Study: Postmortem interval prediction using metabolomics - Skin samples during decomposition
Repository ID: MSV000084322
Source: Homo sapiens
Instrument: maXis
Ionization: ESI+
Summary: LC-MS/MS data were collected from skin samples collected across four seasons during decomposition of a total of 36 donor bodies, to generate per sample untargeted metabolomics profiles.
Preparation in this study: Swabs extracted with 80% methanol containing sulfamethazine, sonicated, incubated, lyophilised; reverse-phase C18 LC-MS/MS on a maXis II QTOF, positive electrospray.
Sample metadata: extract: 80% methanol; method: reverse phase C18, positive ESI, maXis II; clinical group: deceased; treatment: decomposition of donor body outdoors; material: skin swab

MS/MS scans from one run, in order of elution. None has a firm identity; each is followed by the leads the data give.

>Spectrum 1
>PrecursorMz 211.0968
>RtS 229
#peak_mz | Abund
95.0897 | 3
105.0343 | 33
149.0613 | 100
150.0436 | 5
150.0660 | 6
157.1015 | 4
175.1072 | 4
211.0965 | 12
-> Likely 2-(2-Hydroxyethoxy)ethyl benzoate, O=C(OCCOCCO)c1ccccc1 (C11H14O4, [M+H]+). This scan alone may not settle the call.
Peak assignments: 105.0343 C7H5O+ benzoyl | 149.0613 C9H9O2+ | 211.0965 precursor
Possible structures for C11H14O4 [M+H]+ (probability): 0.77 2-(2-Hydroxyethoxy)ethyl benzoate, O=C(OCCOCCO)c1ccccc1 | 0.23 not listed

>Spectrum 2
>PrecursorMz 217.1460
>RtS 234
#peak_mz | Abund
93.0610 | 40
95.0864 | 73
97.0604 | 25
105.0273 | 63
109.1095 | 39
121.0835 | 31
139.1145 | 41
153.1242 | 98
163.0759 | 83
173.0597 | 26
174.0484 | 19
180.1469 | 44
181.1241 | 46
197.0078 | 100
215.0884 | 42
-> Precursor loses 2 H2O to 181.1241. Fragments with one fitting formula: 95.0864 C7H11+.

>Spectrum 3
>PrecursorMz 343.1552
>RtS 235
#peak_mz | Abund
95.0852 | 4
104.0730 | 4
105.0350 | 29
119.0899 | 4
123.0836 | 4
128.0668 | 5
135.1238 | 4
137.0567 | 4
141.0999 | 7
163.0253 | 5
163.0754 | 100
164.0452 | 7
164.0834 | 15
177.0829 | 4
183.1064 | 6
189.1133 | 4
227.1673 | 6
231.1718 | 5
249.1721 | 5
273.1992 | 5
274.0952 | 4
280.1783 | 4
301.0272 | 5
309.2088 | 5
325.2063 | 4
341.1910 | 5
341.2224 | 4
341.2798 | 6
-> Tentatively Di(propylene glycol) dibenzoate, CC(COCC(C)OC(=O)c1ccccc1)OC(=O)c1ccccc1 (C20H22O5, [M+H]+).
Peak assignments: 105.0350 C7H5O+ | 163.0754 C10H11O2+ | 189.1133 C9H17O4+
Possible structures for C20H22O5 [M+H]+ (probability): 0.60 Di(propylene glycol) dibenzoate, CC(COCC(C)OC(=O)c1ccccc1)OC(=O)c1ccccc1 | 0.08 2-(2-benzoyloxypropoxy)propyl benzoate, CC(COC(=O)c1ccccc1)OCC(C)OC(=O)c1ccccc1 | 0.05 3-(3-benzoyloxypropoxy)propyl benzoate, O=C(OCCCOCCCOC(=O)c1ccccc1)c1ccccc1 | 0.27 not listed

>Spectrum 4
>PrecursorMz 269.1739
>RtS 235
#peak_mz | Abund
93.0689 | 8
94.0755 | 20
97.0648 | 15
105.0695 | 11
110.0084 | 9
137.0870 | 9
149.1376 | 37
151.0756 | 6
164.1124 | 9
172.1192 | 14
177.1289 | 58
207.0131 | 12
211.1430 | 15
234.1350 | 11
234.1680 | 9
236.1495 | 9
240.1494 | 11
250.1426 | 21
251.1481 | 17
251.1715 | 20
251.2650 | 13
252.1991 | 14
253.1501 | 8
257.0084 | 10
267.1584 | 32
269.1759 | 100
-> Tentative composition C15H25O4+.

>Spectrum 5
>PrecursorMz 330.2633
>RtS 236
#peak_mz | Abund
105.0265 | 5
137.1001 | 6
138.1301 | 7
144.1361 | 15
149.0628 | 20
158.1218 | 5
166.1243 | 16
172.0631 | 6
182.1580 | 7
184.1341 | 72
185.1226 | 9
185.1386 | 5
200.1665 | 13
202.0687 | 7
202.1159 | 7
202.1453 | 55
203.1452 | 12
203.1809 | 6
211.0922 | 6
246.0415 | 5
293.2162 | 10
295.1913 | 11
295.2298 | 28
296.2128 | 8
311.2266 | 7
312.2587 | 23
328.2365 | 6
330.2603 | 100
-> Tentative composition C18H36NO4+.
Peak assignments: 166.1243 C10H16NO+ | 184.1341 C10H18NO2+ | 200.1665 C11H22NO2+ | 202.1453 C10H20NO3+ | 203.1809 C15H23+ | 295.2298 C18H31O3+ | 330.2603 precursor

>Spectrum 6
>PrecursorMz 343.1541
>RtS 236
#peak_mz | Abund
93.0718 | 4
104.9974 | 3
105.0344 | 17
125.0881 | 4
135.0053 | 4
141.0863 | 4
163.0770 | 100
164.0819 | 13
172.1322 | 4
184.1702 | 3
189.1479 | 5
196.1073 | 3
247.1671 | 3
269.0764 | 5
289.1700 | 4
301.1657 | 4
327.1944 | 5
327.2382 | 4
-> Tentatively Di(propylene glycol) dibenzoate, CC(COCC(C)OC(=O)c1ccccc1)OC(=O)c1ccccc1 (C20H22O5, [M+H]+). This scan alone may not settle the call.
Peak assignments: 105.0344 C7H5O+ | 163.0770 C10H11O2+
Possible structures for C20H22O5 [M+H]+ (probability): 0.54 Di(propylene glycol) dibenzoate, CC(COCC(C)OC(=O)c1ccccc1)OC(=O)c1ccccc1 | 0.07 2-(2-benzoyloxypropoxy)propyl benzoate, CC(COC(=O)c1ccccc1)OCC(C)OC(=O)c1ccccc1 | 0.06 3-(3-benzoyloxypropoxy)propyl benzoate, O=C(OCCCOCCCOC(=O)c1ccccc1)c1ccccc1 | 0.33 not listed

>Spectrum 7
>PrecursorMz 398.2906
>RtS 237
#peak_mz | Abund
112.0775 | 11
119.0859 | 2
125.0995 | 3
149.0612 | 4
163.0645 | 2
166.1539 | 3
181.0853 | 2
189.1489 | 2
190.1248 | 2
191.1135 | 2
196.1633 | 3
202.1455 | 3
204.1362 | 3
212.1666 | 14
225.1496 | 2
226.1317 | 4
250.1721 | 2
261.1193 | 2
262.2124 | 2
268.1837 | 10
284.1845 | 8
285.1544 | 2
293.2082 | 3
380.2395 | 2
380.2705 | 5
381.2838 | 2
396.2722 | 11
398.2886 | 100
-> Fragments with one fitting formula: 119.0859 C9H11+, 112.0775 C6H10NO+. Ranked ion formulas (unconfirmed): C22H40NO5+ (score 0.36, explains 74%).

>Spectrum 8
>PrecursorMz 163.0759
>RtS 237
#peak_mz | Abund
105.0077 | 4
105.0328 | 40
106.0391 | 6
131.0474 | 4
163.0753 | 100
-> C10H11O2+; most likely C10H10O2 as [M+H]+. No structure assigned. This scan alone may not settle the call.
Peak assignments: 105.0328 C7H5O+ | 163.0753 precursor
Possible structures for C10H10O2 [M+H]+ (probability): 0.31 Allyl benzoate, C=CCOC(=O)c1ccccc1 | 0.09 Benzoylacetone, CC(=O)CC(=O)c1ccccc1 | 0.08 1-(7-methoxycyclohepta-1,3,4,6-tetraen-1-yl)ethanone, COC1=CC=C=CC=C1C(C)=O | 0.52 not listed

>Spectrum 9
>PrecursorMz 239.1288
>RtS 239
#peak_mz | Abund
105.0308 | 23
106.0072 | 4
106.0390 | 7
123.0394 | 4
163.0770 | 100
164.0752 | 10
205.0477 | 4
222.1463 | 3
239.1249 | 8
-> C13H19O4+; most likely C13H18O4 as [M+H]+. No structure assigned. This scan alone may not settle the call.
Peak assignments: 163.0770 C10H11O2+
Possible structures for C13H18O4 [M+H]+ (probability): 0.17 1-(2-hydroxypropoxy)propan-2-yl benzoate, CC(O)COCC(C)OC(=O)c1ccccc1 | 0.08 1-(1-hydroxypropan-2-yloxy)propan-2-yl benzoate, CC(CO)OCC(C)OC(=O)c1ccccc1 | 0.08 2-(2-hydroxypropoxy)propyl benzoate, CC(O)COC(C)COC(=O)c1ccccc1 | 0.05 3-(3-hydroxypropoxy)propyl benzoate, O=C(OCCCOCCCO)c1ccccc1 | 0.04 2-(1-hydroxypropan-2-yloxy)propyl benzoate, CC(CO)OC(C)COC(=O)c1ccccc1 | 0.58 not listed

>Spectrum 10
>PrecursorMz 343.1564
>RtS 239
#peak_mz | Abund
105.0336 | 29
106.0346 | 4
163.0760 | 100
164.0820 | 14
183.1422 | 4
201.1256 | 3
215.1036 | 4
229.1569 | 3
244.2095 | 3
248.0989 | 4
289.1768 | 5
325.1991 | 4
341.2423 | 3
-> Tentatively Di(propylene glycol) dibenzoate, CC(COCC(C)OC(=O)c1ccccc1)OC(=O)c1ccccc1 (C20H22O5, [M+H]+). This scan alone may not settle the call.
Peak assignments: 105.0336 C7H5O+ | 163.0760 C10H11O2+
Possible structures for C20H22O5 [M+H]+ (probability): 0.53 Di(propylene glycol) dibenzoate, CC(COCC(C)OC(=O)c1ccccc1)OC(=O)c1ccccc1 | 0.06 2-(2-benzoyloxypropoxy)propyl benzoate, CC(COC(=O)c1ccccc1)OCC(C)OC(=O)c1ccccc1 | 0.05 3-(3-benzoyloxypropoxy)propyl benzoate, O=C(OCCCOCCCOC(=O)c1ccccc1)c1ccccc1 | 0.36 not listed

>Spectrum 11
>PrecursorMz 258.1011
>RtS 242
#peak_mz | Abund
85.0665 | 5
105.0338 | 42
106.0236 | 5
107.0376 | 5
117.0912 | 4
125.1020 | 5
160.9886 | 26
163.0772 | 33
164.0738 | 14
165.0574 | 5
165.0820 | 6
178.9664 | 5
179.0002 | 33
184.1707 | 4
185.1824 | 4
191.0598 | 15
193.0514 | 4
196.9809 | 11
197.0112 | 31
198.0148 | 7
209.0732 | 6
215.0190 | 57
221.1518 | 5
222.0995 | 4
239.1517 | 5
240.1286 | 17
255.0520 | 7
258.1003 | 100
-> Probably not a sample metabolite as such: calcium adduct ion, CaC10H20NO4+.

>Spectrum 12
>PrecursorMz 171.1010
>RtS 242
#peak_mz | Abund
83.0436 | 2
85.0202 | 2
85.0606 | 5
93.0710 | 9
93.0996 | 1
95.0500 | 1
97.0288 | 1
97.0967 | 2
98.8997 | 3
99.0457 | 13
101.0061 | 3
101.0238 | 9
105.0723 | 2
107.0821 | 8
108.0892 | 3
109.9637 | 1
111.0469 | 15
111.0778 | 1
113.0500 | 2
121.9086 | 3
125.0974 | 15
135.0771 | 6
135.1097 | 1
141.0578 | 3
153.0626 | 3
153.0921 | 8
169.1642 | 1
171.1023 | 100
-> Composition C9H15O3+; not identified further. This scan alone may not settle the call.

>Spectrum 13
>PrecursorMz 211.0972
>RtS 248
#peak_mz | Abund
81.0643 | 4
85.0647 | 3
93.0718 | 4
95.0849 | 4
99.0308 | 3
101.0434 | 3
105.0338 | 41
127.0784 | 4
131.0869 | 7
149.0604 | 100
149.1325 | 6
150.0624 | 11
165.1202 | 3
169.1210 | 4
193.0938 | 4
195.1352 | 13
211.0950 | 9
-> Likely 2-(2-Hydroxyethoxy)ethyl benzoate, O=C(OCCOCCO)c1ccccc1 (C11H14O4, [M+H]+). This scan alone may not settle the call.
Peak assignments: 105.0338 C7H5O+ benzoyl | 131.0869 C10H11+ | 149.0604 C9H9O2+ | 211.0950 precursor
Possible structures for C11H14O4 [M+H]+ (probability): 0.76 2-(2-Hydroxyethoxy)ethyl benzoate, O=C(OCCOCCO)c1ccccc1 | 0.24 not listed

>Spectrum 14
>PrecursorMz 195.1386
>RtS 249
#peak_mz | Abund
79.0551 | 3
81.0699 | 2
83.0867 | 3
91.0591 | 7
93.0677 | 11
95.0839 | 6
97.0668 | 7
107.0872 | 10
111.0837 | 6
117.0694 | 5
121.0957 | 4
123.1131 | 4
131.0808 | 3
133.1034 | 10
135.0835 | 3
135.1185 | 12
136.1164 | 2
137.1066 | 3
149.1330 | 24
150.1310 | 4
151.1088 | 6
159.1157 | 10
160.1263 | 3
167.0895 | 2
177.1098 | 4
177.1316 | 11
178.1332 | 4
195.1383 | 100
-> Composition C12H19O2+; not identified further. This scan alone may not settle the call.

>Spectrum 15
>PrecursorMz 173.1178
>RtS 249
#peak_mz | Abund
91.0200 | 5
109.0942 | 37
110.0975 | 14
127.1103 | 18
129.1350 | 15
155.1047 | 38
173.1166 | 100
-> Composition C9H17O3+; not identified further. This scan alone may not settle the call.

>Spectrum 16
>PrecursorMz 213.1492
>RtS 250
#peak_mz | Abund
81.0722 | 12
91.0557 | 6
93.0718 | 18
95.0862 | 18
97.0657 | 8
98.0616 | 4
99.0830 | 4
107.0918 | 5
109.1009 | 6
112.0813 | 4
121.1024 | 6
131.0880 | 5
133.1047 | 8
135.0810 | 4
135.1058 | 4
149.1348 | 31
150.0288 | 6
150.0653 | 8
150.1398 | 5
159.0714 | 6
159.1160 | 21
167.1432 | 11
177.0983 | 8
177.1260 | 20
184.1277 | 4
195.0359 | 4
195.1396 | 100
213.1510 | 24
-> C12H21O3+; most likely C12H20O3 as [M+H]+. No structure assigned.
Peak assignments: 91.0557 C7H7+ | 95.0862 C7H11+ | 97.0657 C6H9O+ | 109.1009 C8H13+ | 121.1024 C9H13+ | 135.0810 C9H11O+ | 159.1160 C12H15+ | 167.1432 C11H19O+ | 177.1260 C12H17O+ | 195.1396 C12H19O2+ | 213.1510 precursor
Possible structures (probability): 0.17 Dodecanedioic acid, O=C(O)CCCCCCCCCCC(=O)O as [M+H-H2O]+ | 0.05 oxacyclotridecane-2,9-dione, O=C1CCCCCCC(=O)OCCCC1 as [M+H]+ | 0.78 not listed

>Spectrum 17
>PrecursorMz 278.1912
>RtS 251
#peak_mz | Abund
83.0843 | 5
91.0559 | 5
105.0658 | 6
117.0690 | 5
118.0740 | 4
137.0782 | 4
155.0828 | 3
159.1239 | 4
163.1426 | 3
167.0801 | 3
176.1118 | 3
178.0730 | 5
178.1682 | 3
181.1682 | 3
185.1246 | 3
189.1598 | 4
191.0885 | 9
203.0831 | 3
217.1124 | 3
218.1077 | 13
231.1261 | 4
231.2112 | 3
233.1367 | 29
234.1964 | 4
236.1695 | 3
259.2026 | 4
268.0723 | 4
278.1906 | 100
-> Tentative composition C20H24N+.

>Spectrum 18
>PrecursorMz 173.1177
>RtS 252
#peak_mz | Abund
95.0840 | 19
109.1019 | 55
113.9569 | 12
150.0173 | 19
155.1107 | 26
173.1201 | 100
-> Precursor loses CH2O2 + H2O to 109.1019. Fragments with one fitting formula: 109.1019 C8H13+.

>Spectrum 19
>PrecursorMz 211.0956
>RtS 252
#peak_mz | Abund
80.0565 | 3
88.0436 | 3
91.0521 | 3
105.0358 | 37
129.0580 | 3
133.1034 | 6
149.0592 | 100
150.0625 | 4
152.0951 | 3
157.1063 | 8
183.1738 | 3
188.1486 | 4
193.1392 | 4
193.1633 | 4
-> Likely 2-(2-Hydroxyethoxy)ethyl benzoate, O=C(OCCOCCO)c1ccccc1 (C11H14O4, [M+H]+). This scan alone may not settle the call.
Peak assignments: 149.0592 C9H9O2+
Possible structures for C11H14O4 [M+H]+ (probability): 0.76 2-(2-Hydroxyethoxy)ethyl benzoate, O=C(OCCOCCO)c1ccccc1 | 0.24 not listed
